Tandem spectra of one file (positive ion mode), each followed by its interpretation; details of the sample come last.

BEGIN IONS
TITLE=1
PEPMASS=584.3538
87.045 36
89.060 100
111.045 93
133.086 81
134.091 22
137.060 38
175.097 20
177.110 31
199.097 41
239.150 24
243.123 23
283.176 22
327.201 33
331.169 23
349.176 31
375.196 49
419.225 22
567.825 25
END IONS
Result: Reads as multiply charged ion. Another ion of the same compound would help confirm this. The spectrum may be mixed. Observed at 712 s. Collision energy 15.

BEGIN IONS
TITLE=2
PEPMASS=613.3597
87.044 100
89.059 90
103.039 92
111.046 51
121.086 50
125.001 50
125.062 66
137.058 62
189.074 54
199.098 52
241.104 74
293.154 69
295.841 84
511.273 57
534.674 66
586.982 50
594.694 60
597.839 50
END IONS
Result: Reads as multiply charged ion. Another ion of the same compound would help confirm this. The spectrum may be mixed. Observed at 706 s. Collision energy 15.

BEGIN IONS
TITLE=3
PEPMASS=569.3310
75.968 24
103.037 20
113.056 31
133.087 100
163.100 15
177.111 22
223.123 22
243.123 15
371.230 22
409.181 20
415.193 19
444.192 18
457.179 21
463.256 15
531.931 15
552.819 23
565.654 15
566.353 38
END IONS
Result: Reads as multiply charged ion. Another ion of the same compound would help confirm this. Observed at 711 s. Collision energy 15.

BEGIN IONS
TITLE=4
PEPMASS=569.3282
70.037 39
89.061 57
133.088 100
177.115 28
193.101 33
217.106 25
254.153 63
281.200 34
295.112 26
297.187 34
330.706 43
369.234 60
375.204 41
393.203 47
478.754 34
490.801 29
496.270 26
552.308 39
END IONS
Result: Reads as multiply charged ion. Another ion of the same compound would help confirm this. The spectrum may be mixed. Observed at 699 s. Collision energy 15.

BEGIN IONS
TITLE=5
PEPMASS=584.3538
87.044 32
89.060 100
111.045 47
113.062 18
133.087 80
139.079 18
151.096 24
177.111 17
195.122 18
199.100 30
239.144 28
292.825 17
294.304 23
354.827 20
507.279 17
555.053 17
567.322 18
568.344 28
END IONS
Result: Reads as multiply charged ion. Another ion of the same compound would help confirm this. The spectrum may be mixed. Observed at 711 s. Collision energy 15.

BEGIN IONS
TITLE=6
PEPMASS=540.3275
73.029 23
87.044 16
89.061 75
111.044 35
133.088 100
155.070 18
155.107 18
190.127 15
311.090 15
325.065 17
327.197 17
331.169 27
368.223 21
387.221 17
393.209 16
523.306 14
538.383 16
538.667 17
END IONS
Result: Reads as multiply charged ion. Another ion of the same compound would help confirm this. The spectrum may be mixed. Observed at 705 s. Collision energy 15.

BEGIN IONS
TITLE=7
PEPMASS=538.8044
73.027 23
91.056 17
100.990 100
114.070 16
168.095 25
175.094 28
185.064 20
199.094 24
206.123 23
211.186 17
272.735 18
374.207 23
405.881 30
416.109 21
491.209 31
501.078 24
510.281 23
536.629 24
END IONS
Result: Fragments with one fitting formula: 73.027 C3H5O2+. Observed at 698 s. Collision energy 15.

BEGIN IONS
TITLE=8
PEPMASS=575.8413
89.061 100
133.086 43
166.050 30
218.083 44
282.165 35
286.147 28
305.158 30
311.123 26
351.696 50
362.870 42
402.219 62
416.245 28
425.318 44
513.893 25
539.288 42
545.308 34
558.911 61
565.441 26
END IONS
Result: Fragments with one fitting formula: 89.061 C4H9O2+. Possible markers: 89.061 (polyethylene glycol unit). The spectrum may be mixed. Observed at 710 s. Collision energy 15.

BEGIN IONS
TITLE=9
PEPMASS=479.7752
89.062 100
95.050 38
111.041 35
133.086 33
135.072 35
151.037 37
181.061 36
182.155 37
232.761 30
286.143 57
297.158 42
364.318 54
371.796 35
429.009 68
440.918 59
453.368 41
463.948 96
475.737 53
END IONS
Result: Fragments with one fitting formula: 95.050 C6H7O+. The spectrum may be mixed. Observed at 709 s. Collision energy 15.

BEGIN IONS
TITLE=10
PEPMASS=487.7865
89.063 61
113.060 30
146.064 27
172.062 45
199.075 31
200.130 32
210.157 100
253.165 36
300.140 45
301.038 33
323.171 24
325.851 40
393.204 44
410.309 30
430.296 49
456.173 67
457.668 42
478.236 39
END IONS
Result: Reads as multiply charged ion. Another ion of the same compound would help confirm this. The spectrum may be mixed. Observed at 698 s. Collision energy 15.

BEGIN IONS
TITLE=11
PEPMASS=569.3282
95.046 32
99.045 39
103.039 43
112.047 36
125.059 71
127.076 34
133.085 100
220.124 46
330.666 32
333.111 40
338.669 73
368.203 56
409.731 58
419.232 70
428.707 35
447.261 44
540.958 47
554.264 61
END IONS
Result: Reads as multiply charged ion. Another ion of the same compound would help confirm this. The spectrum may be mixed. Observed at 698 s. Collision energy 15.

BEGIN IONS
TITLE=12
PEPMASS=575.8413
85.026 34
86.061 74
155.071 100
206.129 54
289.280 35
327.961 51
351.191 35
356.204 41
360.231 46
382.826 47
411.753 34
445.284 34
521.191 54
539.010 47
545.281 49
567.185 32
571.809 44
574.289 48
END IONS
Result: Fragments with one fitting formula: 86.061 C4H8NO+. The spectrum may be mixed. Observed at 708 s. Collision energy 15.

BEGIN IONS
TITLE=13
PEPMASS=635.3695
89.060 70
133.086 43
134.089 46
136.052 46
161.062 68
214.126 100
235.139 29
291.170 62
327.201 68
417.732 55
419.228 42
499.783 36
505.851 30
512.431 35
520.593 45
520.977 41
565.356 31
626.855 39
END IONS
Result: Reads as multiply charged ion. Another ion of the same compound would help confirm this. The spectrum may be mixed. Observed at 711 s. Collision energy 15.

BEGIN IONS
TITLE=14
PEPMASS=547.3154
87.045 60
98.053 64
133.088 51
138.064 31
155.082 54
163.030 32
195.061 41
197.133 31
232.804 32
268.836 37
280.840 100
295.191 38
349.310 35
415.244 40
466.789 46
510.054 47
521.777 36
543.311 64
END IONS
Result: Reads as multiply charged ion. Another ion of the same compound would help confirm this. Observed at 698 s. Collision energy 15.

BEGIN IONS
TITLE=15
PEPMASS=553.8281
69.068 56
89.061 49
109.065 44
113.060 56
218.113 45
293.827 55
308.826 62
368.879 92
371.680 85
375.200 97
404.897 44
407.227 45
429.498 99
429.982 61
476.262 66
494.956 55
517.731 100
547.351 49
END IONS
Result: Fragments with one fitting formula: 89.061 C4H9O2+, 69.068 C5H9+. Possible markers: 89.061 (polyethylene glycol unit). The spectrum may be mixed. Observed at 705 s. Collision energy 15.

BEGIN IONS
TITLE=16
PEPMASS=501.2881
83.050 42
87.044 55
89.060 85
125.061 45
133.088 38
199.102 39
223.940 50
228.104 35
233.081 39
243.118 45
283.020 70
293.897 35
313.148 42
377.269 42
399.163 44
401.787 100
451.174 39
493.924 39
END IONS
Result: Fragments with one fitting formula: 89.060 C4H9O2+, 87.044 C4H7O2+. Possible markers: 89.060 (polyethylene glycol unit). The spectrum may be mixed. Observed at 711 s. Collision energy 15.

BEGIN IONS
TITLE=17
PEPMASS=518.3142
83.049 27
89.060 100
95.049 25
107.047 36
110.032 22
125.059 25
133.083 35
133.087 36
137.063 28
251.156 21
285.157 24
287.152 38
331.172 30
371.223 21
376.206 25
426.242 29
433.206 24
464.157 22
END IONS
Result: Reads as multiply charged ion. Another ion of the same compound would help confirm this. The spectrum may be mixed. Observed at 702 s. Collision energy 15.

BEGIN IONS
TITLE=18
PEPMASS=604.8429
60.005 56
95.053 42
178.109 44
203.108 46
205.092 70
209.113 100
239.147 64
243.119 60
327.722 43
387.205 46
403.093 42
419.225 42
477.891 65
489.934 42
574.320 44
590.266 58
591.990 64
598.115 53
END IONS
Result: No annotation. The spectrum may be mixed. Observed at 707 s. Collision energy 15.

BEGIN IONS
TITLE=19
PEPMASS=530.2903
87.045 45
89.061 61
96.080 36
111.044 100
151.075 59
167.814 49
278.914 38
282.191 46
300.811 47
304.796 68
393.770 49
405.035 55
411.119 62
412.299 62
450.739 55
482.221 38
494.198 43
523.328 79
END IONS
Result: Fragments with one fitting formula: 89.061 C4H9O2+, 87.045 C4H7O2+. Possible markers: 89.061 (polyethylene glycol unit). The spectrum may be mixed. Observed at 701 s. Collision energy 15.

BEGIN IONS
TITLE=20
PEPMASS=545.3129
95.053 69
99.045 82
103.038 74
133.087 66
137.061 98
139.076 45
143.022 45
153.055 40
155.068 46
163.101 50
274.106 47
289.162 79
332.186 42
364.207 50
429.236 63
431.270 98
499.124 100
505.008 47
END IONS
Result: Fragments with one fitting formula: 103.038 C4H7O3+. Observed at 710 s. Collision energy 15.

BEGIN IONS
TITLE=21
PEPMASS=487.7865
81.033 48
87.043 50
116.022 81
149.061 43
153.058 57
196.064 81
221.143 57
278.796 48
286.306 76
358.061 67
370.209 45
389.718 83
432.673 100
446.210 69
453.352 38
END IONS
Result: Reads as multiply charged ion. Another ion of the same compound would help confirm this. The spectrum may be mixed. Observed at 699 s. Collision energy 15.

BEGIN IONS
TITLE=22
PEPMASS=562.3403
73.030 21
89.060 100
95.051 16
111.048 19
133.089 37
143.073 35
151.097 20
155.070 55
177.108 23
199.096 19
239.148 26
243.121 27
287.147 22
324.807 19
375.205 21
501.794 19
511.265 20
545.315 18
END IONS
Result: Reads as multiply charged ion. Another ion of the same compound would help confirm this. Observed at 707 s. Collision energy 15.

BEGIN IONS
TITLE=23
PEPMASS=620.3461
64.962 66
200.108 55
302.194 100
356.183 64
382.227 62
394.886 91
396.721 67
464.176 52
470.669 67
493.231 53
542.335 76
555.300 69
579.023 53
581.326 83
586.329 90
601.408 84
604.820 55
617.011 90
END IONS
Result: Reads as multiply charged ion. Another ion of the same compound would help confirm this. The spectrum may be mixed. Observed at 708 s. Collision energy 15.

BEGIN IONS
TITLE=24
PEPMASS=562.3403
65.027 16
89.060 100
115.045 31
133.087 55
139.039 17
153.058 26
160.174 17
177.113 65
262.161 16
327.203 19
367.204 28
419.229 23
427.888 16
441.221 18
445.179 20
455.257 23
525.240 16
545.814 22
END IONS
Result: Reads as multiply charged ion. Another ion of the same compound would help confirm this. Observed at 707 s. Collision energy 15.

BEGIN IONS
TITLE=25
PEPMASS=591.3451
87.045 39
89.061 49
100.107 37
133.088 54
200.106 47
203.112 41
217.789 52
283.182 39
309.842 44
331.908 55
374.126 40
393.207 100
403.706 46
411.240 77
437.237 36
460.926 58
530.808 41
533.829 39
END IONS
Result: Reads as multiply charged ion. Another ion of the same compound would help confirm this. The spectrum may be mixed. Observed at 702 s. Collision energy 15.

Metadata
Mass spectrometer: Waters SYNAPT G2-S
